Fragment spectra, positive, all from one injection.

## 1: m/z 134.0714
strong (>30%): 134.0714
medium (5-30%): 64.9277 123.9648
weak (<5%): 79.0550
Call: Composition C7H8N3+; not identified further. It comes off at 8.8 min.

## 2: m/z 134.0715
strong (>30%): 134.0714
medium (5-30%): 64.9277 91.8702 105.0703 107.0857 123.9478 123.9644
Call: Best ion formula, uncertain: C7H8N3+. This scan alone may not settle the call. It comes off at 7.8 min.

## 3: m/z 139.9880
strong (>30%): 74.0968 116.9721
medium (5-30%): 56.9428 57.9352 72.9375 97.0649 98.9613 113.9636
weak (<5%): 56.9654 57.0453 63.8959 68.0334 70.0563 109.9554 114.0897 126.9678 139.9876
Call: Likely inorganic or metal-containing ion. It comes off at 8.7 min.

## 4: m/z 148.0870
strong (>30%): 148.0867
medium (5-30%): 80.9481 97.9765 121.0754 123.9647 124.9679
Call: Composition C8H10N3+; not identified further. This scan alone may not settle the call. It comes off at 8.7 min.

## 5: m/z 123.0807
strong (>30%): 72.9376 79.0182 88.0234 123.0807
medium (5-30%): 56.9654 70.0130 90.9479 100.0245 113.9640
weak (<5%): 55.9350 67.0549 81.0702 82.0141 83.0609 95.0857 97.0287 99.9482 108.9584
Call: C8H11O+; most likely C8H10O as [M+H]+. No structure assigned. It comes off at 7.6 min.

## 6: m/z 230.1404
strong (>30%): 230.1404 [C12H16N5+ precursor]
medium (5-30%): 124.0872 [C6H10N3+] 148.0870 [C8H10N3+] 189.1129 [C10H13N4+]
weak (<5%): 117.9324 201.1543
Call: Best ion formula, uncertain: C12H16N5+. It comes off at 8.6 min.

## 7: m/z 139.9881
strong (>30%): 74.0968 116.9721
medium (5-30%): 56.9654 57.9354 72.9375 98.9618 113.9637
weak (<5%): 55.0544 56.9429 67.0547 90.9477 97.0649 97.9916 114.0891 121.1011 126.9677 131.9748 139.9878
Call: Likely inorganic or metal-containing ion. It comes off at 7.7 min.

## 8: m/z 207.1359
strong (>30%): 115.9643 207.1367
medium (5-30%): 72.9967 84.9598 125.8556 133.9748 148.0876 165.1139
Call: Composition C11H20NaO2+; not identified further. This ion alone may not settle the call. Much of the strong signal is not assigned to this ion. It comes off at 8.6 min.

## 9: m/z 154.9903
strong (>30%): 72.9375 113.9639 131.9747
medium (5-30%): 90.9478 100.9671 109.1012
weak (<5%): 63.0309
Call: Likely inorganic or metal-containing ion. It comes off at 8.8 min.

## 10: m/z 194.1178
strong (>30%): 135.0441 [C8H7O2+] 194.1178 [C11H16NO2+ precursor]
medium (5-30%): 58.0657 [C3H8N+]
weak (<5%): 57.8980 107.0490 [C7H7O+]
Call: [M]+ of C11H16NO2; best candidate, uncertain: (4-carboxyphenyl)methyl-trimethylazanium, C[N+](C)(C)Cc1ccc(C(=O)O)cc1. It comes off at 8.6 min.
Structure candidates for C11H16NO2 [M]+, most likely first: (4-carboxyphenyl)methyl-trimethylazanium, C[N+](C)(C)Cc1ccc(C(=O)O)cc1: 0.58 | (3-carboxyphenyl)methyl-trimethylazanium, C[N+](C)(C)Cc1cccc(C(=O)O)c1: 0.06 | none of these: 0.36

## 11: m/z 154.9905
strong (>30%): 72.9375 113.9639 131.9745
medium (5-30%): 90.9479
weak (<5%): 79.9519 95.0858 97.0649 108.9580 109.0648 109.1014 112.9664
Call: Likely inorganic or metal-containing ion. It comes off at 8.2 min.

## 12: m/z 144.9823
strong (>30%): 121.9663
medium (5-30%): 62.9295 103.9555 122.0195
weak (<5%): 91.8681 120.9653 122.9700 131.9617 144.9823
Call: Likely inorganic or metal-containing ion. It comes off at 8.1 min.

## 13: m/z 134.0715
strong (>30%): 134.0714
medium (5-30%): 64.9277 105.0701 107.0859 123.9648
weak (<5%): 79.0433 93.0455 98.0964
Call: Best ion formula, uncertain: C7H8N3+. This scan alone may not settle the call. It comes off at 8.3 min.

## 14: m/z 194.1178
strong (>30%): 135.0441 [C8H7O2+] 194.1177 [C11H16NO2+ precursor]
medium (5-30%): 58.0657 [C3H8N+]
weak (<5%): 58.8887 59.0736 70.9757 107.0489 112.9669 176.9062
Call: [M]+ of C11H16NO2; best candidate, uncertain: (4-carboxyphenyl)methyl-trimethylazanium, C[N+](C)(C)Cc1ccc(C(=O)O)cc1. It comes off at 8.1 min.
Structure candidates for C11H16NO2 [M]+, most likely first: (4-carboxyphenyl)methyl-trimethylazanium, C[N+](C)(C)Cc1ccc(C(=O)O)cc1: 0.58 | (3-carboxyphenyl)methyl-trimethylazanium, C[N+](C)(C)Cc1cccc(C(=O)O)c1: 0.06 | none of these: 0.36

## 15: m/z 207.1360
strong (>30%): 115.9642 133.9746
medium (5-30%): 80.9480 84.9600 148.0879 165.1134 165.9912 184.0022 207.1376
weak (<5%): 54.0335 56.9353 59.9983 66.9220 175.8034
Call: Best ion formula, uncertain: C11H20NaO2+. This ion alone may not settle the call. Much of the strong signal is not assigned to this ion. It comes off at 8.1 min.

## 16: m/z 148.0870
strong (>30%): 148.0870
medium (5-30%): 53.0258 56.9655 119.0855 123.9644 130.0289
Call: Best ion formula, uncertain: C8H10N3+. This scan alone may not settle the call. It comes off at 8.1 min.

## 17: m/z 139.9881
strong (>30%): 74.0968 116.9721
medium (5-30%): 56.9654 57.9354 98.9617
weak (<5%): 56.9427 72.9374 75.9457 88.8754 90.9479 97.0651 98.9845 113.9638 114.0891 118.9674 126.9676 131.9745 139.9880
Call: Likely inorganic or metal-containing ion. It comes off at 8.2 min.

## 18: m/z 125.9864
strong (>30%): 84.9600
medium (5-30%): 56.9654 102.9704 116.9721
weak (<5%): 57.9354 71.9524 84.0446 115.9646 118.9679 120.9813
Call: Likely inorganic or metal-containing ion. It comes off at 7.7 min.

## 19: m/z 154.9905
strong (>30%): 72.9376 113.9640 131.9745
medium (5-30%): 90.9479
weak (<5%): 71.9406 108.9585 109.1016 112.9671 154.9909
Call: Likely inorganic or metal-containing ion. It comes off at 7.7 min.

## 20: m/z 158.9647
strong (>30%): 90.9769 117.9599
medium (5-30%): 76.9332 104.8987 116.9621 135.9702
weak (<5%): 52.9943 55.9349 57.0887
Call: Likely inorganic or metal-containing ion. It comes off at 7.7 min.

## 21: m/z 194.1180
strong (>30%): 135.0442 [C8H7O2+] 194.1178 [C11H16NO2+ precursor]
medium (5-30%): 58.0657 [C3H8N+]
weak (<5%): 64.9780 70.9421 71.9408 107.0492 [C7H7O+] 111.9685 136.0476 189.0445
Call: [M]+ of C11H16NO2; best candidate, uncertain: (4-carboxyphenyl)methyl-trimethylazanium, C[N+](C)(C)Cc1ccc(C(=O)O)cc1. It comes off at 7.6 min.
Structure candidates for C11H16NO2 [M]+, most likely first: (4-carboxyphenyl)methyl-trimethylazanium, C[N+](C)(C)Cc1ccc(C(=O)O)cc1: 0.58 | (3-carboxyphenyl)methyl-trimethylazanium, C[N+](C)(C)Cc1cccc(C(=O)O)c1: 0.06 | none of these: 0.36

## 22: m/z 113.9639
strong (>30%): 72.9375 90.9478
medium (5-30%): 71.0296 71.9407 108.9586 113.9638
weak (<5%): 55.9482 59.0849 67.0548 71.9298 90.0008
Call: Probably not a sample metabolite as such: iron adduct ion, FeC2H4NO+. It comes off at 8.0 min.

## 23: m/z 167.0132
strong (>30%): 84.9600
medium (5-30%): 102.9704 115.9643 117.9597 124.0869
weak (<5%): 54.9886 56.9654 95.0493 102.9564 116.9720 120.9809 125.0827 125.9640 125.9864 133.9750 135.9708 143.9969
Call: Likely inorganic or metal-containing ion. It comes off at 8.0 min.

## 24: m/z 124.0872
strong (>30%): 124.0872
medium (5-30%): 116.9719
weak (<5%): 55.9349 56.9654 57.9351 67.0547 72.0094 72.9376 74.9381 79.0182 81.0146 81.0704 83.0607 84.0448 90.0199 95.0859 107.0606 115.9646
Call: Composition C6H10N3+; not identified further. It comes off at 7.6 min.

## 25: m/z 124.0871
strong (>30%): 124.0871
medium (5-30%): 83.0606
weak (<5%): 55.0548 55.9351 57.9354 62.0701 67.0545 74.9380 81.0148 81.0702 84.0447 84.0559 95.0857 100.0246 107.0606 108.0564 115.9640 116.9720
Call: Composition C6H10N3+; not identified further. It comes off at 8.1 min.

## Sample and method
Source: Pseudomonas psychrophila
Instrument: Q Exactive
Study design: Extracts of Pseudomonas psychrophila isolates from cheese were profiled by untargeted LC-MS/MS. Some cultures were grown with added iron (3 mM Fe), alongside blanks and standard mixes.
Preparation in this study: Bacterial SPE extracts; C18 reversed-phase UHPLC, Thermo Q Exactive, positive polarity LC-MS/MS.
This injection: method: C18 RP, positive, Q Exactive
Study: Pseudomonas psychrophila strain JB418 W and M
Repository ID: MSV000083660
